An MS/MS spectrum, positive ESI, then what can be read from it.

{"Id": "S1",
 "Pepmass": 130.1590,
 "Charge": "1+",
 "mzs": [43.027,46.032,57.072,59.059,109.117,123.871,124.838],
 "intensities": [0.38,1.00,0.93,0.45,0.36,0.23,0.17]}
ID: Ion formula C8H20N+; adduct and structure open. Some main peaks are unassigned, so the spectrum may be mixed. Eluted at 203 s.

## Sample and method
Sample origin: Arabidopsis thaliana
Method: Q-TOF positive MS/MS
Genotype: transgenic line 111 (introduced gene)
Study: Metabolomics Workbench ST000320 - GNPS - Single treatment gene impact on Arabidopsis metabolites
Keywords: Metabolomics Workbench, ST000320, Metabolomics
